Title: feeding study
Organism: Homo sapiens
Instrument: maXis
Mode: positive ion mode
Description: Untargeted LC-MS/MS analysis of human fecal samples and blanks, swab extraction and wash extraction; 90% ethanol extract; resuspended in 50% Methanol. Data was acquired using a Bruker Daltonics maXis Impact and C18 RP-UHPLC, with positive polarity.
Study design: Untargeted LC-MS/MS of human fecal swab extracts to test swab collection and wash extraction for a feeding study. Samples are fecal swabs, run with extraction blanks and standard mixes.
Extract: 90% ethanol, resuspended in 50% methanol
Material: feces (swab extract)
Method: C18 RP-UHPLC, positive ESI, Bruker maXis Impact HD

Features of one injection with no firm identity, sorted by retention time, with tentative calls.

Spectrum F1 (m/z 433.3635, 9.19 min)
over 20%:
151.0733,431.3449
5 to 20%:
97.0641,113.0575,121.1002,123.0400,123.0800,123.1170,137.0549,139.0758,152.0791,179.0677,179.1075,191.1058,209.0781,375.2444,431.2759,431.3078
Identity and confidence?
Best ion formula, uncertain: C28H49O3+. A better scan would help confirm this. Much of the strong signal is not assigned to this ion.

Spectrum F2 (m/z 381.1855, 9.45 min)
over 20%:
97.0632,109.0997,121.0629 [C6H10NaO+],137.0958 [C9H13O+],181.0822 [C8H14NaO3+],193.0822 [C9H14NaO3+],195.0978 [C9H16NaO3+],209.0760,223.0926 [C10H16NaO4+],235.1288 [C12H20NaO3+],237.1082 [C11H18NaO4+],251.1237 [C12H20NaO4+],379.1677,381.1837
5 to 20%:
123.0405 [C5H8NaO2+],163.0699,321.1591,323.1417
Which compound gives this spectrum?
C18H30NaO7+; most likely C18H30O7 as [M+Na]+. No structure assigned. A better scan would help confirm this. Confidence 0.87.

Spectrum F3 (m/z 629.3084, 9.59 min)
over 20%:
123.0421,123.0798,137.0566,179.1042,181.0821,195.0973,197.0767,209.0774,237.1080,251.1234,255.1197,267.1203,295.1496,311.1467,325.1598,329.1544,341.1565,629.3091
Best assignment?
Ranked ion formulas (unconfirmed): C36H46NaO8+, score 0.14.

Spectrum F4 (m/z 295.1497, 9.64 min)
over 20%:
123.0399,123.0800,179.0672 [C8H12NaO3+],195.1003,237.1064,293.1699,295.1474
5 to 20%:
93.0685,109.1011 [C8H13+],119.0851 [C9H11+],135.0780 [C7H12NaO+],137.0572 [C6H10NaO2+],159.1166 [C12H15+],179.1046 [C9H16NaO2+],180.0700,235.0923 [C11H16NaO4+ (loss of C3H8O)],235.1292 [C12H20NaO3+ (loss of C2H4O2)],293.1330
What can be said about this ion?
Best ion formula, uncertain: C14H24NaO5+. May be an in-source fragment. Confidence 0.58.

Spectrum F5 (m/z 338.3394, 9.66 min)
over 20%:
83.0859 [C6H11+],93.0693 [C7H9+],95.0853 [C7H11+],97.0642 [C6H9O+],97.1011 [C7H13+],100.0752 [C5H10NO+],107.0858 [C8H11+],109.1005 [C8H13+],111.0794 [C7H11O+],114.0908 [C6H12NO+],121.1004 [C9H13+],123.0803,123.1168 [C9H15+],125.0952 [C8H13O+],135.1151,149.1310 [C11H17+],209.0763,338.3388 [C22H44NO+ (precursor)]
Annotation?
A weak lead: FA 22:1 amide, C22H43NO, [M+H]+. Confidence 0.53.

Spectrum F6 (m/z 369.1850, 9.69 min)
over 20%:
121.0622 [C6H10NaO+],121.1017 [C9H13+],123.0405 [C5H8NaO2+],123.0809,137.0549,179.0677 [C8H12NaO3+],181.0834 [C8H14NaO3+],197.0780 [C8H14NaO4+],209.0779 [C9H14NaO4+],223.0937 [C10H16NaO4+],237.1096 [C11H18NaO4+],369.1815
5 to 20%:
109.0650 [C7H9O+],137.0948,149.1302,177.0885 [C9H14NaO2+],183.0606,367.1688
Which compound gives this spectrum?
Best ion formula, uncertain: C17H30NaO7+. A better scan would help confirm this. Confidence 0.76.

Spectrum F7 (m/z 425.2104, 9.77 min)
over 20%:
109.1000,121.0622 [C6H10NaO+],123.0407 [C5H8NaO2+],123.0798,137.0563 [C6H10NaO2+],179.0664 [C8H12NaO3+],181.0829 [C8H14NaO3+],193.0816 [C9H14NaO3+],195.0977 [C9H16NaO3+],209.0771 [C9H14NaO4+],223.0924 [C10H16NaO4+],235.1290 [C12H20NaO3+],237.1074 [C11H18NaO4+],255.1195 [C11H20NaO5+],267.1187 [C12H20NaO5+],295.1485 [C14H24NaO5+],423.2334,425.2081
Best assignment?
Best ion formula, uncertain: C20H34NaO8+. A better scan would help confirm this. Confidence 0.67.

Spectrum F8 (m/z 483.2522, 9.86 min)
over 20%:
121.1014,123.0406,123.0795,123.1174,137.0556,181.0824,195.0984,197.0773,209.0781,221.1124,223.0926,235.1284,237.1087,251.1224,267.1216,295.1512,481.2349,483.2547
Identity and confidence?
Fragments with one fitting formula: 123.1174 C9H15+, 121.1014 C9H13+.

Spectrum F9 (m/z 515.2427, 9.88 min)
over 20%:
95.0843 [C7H11+],97.0642 [C6H9O+],123.0404,123.0797,137.0561,179.0676,179.1048,181.0838,193.0818,195.0960,197.0778,209.0769,237.1077,255.1206,256.2623,267.1187,283.2634,325.1606
Best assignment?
Best ion formula, uncertain: C21H35N6O9+. This spectrum alone may not be enough to confirm it. Confidence 0.54.

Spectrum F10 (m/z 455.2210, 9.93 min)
over 20%:
109.1007 [C8H13+],123.0408 [C5H8NaO2+],123.0804,123.1160,137.0559 [C6H10NaO2+],137.0948,177.0860,181.0829 [C8H14NaO3+],193.0819 [C9H14NaO3+],195.0974 [C9H16NaO3+],209.0791,223.0924 [C10H16NaO4+],237.1083 [C11H18NaO4+],253.1009,255.1197 [C11H20NaO5+],265.1035 [C12H18NaO5+],267.1192 [C12H20NaO5+],455.2242 [C21H36NaO9+ (precursor)]
Which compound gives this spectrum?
Best ion formula, uncertain: C21H36NaO9+. A better scan would help confirm this. Confidence 0.60.

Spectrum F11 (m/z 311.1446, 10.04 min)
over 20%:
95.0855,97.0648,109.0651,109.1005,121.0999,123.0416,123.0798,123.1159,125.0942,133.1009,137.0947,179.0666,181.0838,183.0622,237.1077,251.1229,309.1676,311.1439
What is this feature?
Ranked ion formulas (unconfirmed): C11H23N2O8+, score 0.30. Losses from the precursor: C2H4O2 to 251.1229.

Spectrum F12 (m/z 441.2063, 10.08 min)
over 20%:
109.0997,123.0411 [C5H8NaO2+],123.0796,124.0857,137.0573 [C6H10NaO2+],165.0517 [C7H10NaO3+],177.0892,179.0677 [C8H12NaO3+],181.0827 [C8H14NaO3+],193.0826 [C9H14NaO3+],195.0972 [C9H16NaO3+],197.0766 [C8H14NaO4+],209.0771 [C9H14NaO4+],223.0937 [C10H16NaO4+],235.1283 [C12H20NaO3+],237.1083 [C11H18NaO4+],251.1233 [C12H20NaO4+],255.1201
What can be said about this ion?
C20H34NaO9+; most likely C20H34O9 as [M+Na]+. No structure assigned. A better scan would help confirm this. Confidence 0.80.

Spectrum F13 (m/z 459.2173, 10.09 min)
over 20%:
97.0647 [C6H9O+],99.0429,109.0996,113.0603 [C6H9O2+],121.1008 [C9H13+],123.0412 [C5H8NaO2+],123.0792,137.0570 [C6H10NaO2+],137.0954,139.0752 [C8H11O2+],181.0824 [C8H14NaO3+],183.0618 [C7H12NaO4+],193.0821 [C9H14NaO3+],197.0777 [C8H14NaO4+],209.0773 [C9H14NaO4+],237.1092 [C11H18NaO4+],255.1181 [C11H20NaO5+],269.1357
What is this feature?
Best ion formula, uncertain: C20H36NaO10+. This ion alone may not settle the call. Confidence 0.69.

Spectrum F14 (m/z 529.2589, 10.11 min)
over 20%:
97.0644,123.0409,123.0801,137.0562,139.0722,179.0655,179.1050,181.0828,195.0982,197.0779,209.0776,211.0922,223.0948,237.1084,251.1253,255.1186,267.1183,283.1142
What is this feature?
No annotation.

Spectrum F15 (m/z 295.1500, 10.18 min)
over 20%:
123.0430,123.0803,137.0947,179.0662 [C8H12NaO3+],235.0928 [C11H16NaO4+ (loss of C3H8O)],237.1080 [C11H18NaO4+ (loss of C3H6O)],295.1484 [C14H24NaO5+ (precursor)]
5 to 20%:
97.0639,107.0822,109.1001,119.0850 [C9H11+],121.1005 [C9H13+],135.1149,139.0740,179.1036 [C9H16NaO2+],195.0992 [C9H16NaO3+],293.1317,293.1737
What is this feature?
Best ion formula, uncertain: C14H24NaO5+. May be an in-source fragment. Confidence 0.62.
